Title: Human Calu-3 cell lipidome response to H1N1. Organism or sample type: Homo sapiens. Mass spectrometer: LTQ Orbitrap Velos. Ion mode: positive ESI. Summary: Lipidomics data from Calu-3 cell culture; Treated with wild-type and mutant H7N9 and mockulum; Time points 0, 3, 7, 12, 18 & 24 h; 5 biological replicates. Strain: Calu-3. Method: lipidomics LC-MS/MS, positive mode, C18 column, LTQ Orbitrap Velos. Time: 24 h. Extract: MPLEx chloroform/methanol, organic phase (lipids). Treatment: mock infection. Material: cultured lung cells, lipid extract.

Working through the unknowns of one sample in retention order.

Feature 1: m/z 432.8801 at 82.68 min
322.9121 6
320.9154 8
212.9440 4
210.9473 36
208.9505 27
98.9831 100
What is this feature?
Likely inorganic or metal-containing ion. Confidence 0.80.

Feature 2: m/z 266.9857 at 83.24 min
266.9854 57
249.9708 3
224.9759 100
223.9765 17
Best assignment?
Likely inorganic or metal-containing ion. Confidence 0.80.

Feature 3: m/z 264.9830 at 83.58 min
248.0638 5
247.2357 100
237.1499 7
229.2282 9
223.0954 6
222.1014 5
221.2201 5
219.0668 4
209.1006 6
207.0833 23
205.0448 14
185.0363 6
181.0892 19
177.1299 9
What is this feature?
Likely inorganic or metal-containing ion. A better scan would help confirm this. Confidence 0.78.

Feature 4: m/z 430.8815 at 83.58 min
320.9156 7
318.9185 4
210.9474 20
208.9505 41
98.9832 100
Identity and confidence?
Likely inorganic or metal-containing ion. Confidence 0.80.

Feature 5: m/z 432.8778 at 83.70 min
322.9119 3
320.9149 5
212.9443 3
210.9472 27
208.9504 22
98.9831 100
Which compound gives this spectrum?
Likely inorganic or metal-containing ion. Confidence 0.80.

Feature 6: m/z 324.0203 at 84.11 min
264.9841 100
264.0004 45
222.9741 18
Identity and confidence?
Losses from the precursor: C2H4O2 to 264.0004. Formula candidates: C10H14NO7S2+ (score 0.16, explains 100%). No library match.

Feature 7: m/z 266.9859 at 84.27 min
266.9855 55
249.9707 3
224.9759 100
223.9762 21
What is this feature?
Likely inorganic or metal-containing ion. Confidence 0.80.

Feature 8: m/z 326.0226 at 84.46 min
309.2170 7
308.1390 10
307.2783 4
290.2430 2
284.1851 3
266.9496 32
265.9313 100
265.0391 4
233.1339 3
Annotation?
Likely inorganic or metal-containing ion. A better scan would help confirm this. Confidence 0.78.
